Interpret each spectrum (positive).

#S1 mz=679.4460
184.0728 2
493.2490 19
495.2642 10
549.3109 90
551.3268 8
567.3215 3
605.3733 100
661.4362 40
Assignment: Losses from the precursor: H2O to 661.4362. Ranked ion formulas (unconfirmed): C42H64O5P+ (100% of fragment height); C32H63N4O11+ (100% of fragment height). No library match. Retention 51.0 min.

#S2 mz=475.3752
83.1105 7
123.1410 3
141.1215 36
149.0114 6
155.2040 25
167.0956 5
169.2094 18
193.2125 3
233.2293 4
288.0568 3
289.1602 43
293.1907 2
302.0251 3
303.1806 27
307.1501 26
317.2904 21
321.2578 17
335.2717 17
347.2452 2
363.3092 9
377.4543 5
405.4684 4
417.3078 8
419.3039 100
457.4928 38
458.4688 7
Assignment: Ion formula probably C30H51O4+. This scan alone may not settle the call. Some main peaks are unassigned, so the spectrum may be mixed. Retention 50.8 min.

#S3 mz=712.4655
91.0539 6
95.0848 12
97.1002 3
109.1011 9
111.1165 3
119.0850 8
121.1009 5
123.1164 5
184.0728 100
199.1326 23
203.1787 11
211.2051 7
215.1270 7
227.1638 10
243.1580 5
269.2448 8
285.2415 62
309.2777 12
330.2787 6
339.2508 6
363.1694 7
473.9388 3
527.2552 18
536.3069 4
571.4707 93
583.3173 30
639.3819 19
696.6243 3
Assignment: By mass alone: 123.1164 C9H15+, 119.0850 C9H11+, 109.1011 C8H13+, 95.0848 C7H11+, 91.0539 C7H7+. Ranked ion formulas (unconfirmed): C42H67NO6P+ (97% of fragment height). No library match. Retention 50.0 min.

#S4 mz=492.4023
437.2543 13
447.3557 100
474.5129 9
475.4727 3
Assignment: Ion formula probably C30H54NO4+. This ion alone may not settle the call. Some main peaks are unassigned, so the spectrum may be mixed. Retention 49.9 min.

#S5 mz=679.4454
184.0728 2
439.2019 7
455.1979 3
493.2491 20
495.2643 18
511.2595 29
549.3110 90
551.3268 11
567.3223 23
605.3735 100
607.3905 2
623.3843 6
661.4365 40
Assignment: Losses from the precursor: H2O to 661.4365. Ranked ion formulas (unconfirmed): C42H64O5P+ (100% of fragment height); C32H63N4O11+ (100% of fragment height). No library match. Retention 49.9 min.

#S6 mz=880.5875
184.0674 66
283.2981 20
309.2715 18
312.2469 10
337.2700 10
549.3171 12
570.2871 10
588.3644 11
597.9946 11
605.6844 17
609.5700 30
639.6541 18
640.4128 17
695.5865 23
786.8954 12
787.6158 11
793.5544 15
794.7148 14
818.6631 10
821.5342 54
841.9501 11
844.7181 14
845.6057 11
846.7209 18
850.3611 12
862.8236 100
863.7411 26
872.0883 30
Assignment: Ion formula probably C45H87NO13P+. Retention 51.3 min.

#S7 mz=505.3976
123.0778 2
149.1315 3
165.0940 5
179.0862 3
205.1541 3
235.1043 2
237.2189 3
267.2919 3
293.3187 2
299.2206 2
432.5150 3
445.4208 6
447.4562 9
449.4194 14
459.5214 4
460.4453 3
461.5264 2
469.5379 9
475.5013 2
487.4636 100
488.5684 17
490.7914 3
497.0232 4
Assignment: Ion formula probably C30H53N2O4+. This scan alone may not settle the call. Retention 50.2 min.

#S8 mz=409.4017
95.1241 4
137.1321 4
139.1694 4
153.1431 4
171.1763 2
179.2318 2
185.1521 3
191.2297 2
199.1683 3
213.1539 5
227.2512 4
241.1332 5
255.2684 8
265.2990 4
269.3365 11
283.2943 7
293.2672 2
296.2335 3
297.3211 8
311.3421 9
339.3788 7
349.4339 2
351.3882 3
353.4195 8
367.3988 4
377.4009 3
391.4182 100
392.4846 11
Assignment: Composition C27H53O2+; not identified further. This scan alone may not settle the call. Some main peaks are unassigned, so the spectrum may be mixed. Retention 50.3 min.

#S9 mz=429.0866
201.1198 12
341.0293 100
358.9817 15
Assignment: Reads as siloxane background ion. This scan alone may not settle the call. Retention 50.3 min.

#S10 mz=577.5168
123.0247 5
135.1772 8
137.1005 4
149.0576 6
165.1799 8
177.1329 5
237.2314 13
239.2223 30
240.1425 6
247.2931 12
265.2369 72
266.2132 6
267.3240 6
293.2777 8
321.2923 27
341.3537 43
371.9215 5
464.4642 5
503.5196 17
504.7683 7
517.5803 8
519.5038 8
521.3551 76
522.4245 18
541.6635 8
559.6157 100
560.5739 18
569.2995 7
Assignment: Composition C37H69O4+; not identified further. This scan alone may not settle the call. Retention 51.5 min.

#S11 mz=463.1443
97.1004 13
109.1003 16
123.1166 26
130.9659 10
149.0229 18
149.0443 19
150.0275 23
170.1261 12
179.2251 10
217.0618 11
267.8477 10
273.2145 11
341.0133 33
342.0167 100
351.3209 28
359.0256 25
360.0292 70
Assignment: By mass alone: 123.1166 C9H15+, 109.1003 C8H13+, 97.1004 C7H13+. No formula scored well. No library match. Retention 49.7 min.

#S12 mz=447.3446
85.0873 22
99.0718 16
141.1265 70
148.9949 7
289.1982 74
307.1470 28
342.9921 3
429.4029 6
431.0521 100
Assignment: Ion formula probably C28H47O4+. Some main peaks are unassigned, so the spectrum may be mixed. Retention 50.8 min.

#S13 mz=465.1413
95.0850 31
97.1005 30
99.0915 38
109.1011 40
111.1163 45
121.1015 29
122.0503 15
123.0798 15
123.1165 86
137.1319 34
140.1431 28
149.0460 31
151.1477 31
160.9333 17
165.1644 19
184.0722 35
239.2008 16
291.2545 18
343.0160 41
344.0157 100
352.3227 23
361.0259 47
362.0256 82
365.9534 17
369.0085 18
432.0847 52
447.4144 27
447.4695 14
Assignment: By mass alone: 151.1477 C11H19+, 140.1431 C9H18N+, 137.1319 C10H17+, 123.1165 C9H15+, 121.1015 C9H13+, 111.1163 C8H15+, 109.1011 C8H13+, 99.0915 C5H11N2+, 97.1005 C7H13+, 95.0850 C7H11+. No formula scored well. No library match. Retention 50.4 min.

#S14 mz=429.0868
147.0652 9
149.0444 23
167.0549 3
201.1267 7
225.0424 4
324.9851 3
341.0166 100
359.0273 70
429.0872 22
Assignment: Reads as siloxane background ion. Retention 51.3 min.

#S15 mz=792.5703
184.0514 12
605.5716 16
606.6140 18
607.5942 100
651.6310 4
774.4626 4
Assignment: Ion formula probably C42H83NO10P+. Class: Glycerophospholipids. Retention 49.8 min.
Peak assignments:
m/z 606.6140 C40H80NO2+ (loss of C2H3O8P)

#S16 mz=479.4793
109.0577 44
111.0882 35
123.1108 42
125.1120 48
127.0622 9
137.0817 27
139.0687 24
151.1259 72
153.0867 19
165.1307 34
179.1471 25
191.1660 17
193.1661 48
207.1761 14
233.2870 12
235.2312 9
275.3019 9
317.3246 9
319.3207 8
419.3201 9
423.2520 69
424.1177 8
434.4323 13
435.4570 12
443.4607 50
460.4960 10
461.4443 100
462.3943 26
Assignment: Ion formula probably C32H63O2+. This scan alone may not settle the call. Some main peaks are unassigned, so the spectrum may be mixed. Retention 50.0 min.

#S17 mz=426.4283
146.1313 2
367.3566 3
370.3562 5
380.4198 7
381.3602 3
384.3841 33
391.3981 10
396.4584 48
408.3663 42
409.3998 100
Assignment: Composition C27H56NO2+; not identified further. This scan alone may not settle the call. Retention 49.9 min.

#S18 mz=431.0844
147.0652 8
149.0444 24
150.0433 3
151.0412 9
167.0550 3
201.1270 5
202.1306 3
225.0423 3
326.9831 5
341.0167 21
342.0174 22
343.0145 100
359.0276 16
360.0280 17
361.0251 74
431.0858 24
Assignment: Reads as metal adduct ion. Retention 51.5 min.

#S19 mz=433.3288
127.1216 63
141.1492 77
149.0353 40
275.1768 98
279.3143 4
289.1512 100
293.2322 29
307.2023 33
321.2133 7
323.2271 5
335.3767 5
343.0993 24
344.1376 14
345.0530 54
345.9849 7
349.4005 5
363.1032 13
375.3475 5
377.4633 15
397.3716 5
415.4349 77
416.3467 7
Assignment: Ion formula probably C27H45O4+. This scan alone may not settle the call. Retention 50.4 min.

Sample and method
Organism or sample type: Homo sapiens
Mass spectrometer: LTQ Orbitrap Velos
Run details: time: 0 h; material: primary human microvascular endothelial cells; method: lipidomics, positive mode, HSS T3 column, LTQ Orbitrap Velos; extract: MPLEx chloroform phase (lipids); treatment: mock infection
Project: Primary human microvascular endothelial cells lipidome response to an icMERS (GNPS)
Tags: omics, lipidomics, MERS-CoV
